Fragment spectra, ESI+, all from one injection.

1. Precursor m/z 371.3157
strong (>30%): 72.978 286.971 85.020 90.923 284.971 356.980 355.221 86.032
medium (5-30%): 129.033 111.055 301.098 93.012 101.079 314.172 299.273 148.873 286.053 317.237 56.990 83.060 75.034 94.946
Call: Ion formula probably C22H43O4+. This scan alone may not settle the call. Some main peaks are unassigned, so the spectrum may be mixed. tR 14.1 min.

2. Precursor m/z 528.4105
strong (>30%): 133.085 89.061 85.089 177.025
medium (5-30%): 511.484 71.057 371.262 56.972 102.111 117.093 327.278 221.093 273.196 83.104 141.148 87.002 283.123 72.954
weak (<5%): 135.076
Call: Ion formula probably C26H58NO9+. tR 14.0 min.

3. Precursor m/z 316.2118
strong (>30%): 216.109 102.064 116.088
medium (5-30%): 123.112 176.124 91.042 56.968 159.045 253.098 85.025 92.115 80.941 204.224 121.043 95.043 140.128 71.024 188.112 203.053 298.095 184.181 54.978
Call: Ion formula probably C16H30NO5+. This scan alone may not settle the call. Some main peaks are unassigned, so the spectrum may be mixed. tR 14.1 min.

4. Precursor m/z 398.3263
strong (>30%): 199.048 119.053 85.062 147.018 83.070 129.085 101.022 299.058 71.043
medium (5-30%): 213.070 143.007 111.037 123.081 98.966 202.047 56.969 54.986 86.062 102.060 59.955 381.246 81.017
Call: Ion formula probably C23H44NO4+. Some main peaks are unassigned, so the spectrum may be mixed. tR 14.0 min.

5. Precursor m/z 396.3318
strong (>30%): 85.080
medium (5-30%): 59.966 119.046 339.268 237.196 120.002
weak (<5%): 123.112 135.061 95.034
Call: Composition C20H46NO6+; not identified further. This scan alone may not settle the call. Some main peaks are unassigned, so the spectrum may be mixed. tR 14.0 min.

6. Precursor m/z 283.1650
strong (>30%): 143.049 [C10H7O+] 142.073 88.080
medium (5-30%): 89.062 54.901 56.917 109.075 [C6H9N2+] 83.051 81.049 224.034 71.022 84.035 85.113 112.959 122.984 242.104 183.195 266.183 267.200 67.037 97.020
weak (<5%): 270.090
Call: Ion formula probably C14H23N2O4+. This scan alone may not settle the call. Confidence 0.72. tR 14.0 min.
Structure candidates for C7H11NO2 [2M+H]+, most likely first: 1-morpholin-4-ylprop-2-en-1-one, C=CC(=O)N1CCOCC1 0.24 | something else 0.76

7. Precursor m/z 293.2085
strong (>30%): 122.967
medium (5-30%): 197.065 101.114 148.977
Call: Ion formula probably C16H30NaO3+. Another ion of the same compound would help confirm this. Some main peaks are unassigned, so the spectrum may be mixed. tR 14.0 min.

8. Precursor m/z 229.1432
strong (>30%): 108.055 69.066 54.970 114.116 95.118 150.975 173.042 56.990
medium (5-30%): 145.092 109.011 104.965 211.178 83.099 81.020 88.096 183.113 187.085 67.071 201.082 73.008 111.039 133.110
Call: No annotation. tR 14.0 min.

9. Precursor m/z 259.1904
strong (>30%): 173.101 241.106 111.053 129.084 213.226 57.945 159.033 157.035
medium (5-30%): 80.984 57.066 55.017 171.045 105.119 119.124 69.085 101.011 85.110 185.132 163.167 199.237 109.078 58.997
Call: Ion formula probably C14H27O4+. Some main peaks are unassigned, so the spectrum may be mixed. tR 14.1 min.

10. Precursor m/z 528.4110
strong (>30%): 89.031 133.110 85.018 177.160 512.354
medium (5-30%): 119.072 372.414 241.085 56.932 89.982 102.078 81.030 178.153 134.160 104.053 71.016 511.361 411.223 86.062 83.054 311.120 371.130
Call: Composition C26H58NO9+; not identified further. This scan alone may not settle the call. Some main peaks are unassigned, so the spectrum may be mixed. tR 14.1 min.

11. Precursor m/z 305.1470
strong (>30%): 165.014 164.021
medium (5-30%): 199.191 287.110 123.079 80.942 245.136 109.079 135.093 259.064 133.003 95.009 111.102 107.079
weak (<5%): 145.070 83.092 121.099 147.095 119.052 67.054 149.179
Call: Ion formula probably C14H22N2NaO4+. Another ion of the same compound would help confirm this. tR 14.0 min.

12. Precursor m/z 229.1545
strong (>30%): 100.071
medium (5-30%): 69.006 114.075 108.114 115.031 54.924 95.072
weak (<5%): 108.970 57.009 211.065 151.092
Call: Ion formula probably C11H21N2O3+. This scan alone may not settle the call. Some main peaks are unassigned, so the spectrum may be mixed. tR 14.0 min.

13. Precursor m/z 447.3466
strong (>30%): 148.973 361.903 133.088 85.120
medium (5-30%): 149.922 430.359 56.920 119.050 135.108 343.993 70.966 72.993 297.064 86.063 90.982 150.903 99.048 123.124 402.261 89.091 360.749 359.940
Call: Ion formula probably C28H47O4+. Some main peaks are unassigned, so the spectrum may be mixed. tR 14.0 min.

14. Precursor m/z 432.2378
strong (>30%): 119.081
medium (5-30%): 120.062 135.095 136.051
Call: Ion formula probably C24H34NO6+. Another ion of the same compound would help confirm this. Some main peaks are unassigned, so the spectrum may be mixed. tR 14.0 min.

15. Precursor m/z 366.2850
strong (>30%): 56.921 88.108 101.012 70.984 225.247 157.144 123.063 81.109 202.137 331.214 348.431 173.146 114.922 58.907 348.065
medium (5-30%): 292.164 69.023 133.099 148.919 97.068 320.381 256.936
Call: No confident match or formula. tR 14.0 min.

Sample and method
Sample origin: Homo sapiens
Acquired on: Orbitrap Eclipse
Sample: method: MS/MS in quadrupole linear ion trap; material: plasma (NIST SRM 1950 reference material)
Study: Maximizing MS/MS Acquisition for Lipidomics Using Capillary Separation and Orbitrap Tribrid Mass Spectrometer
Tags: lipidomics, nanoLC, tribrid instrument
Accession: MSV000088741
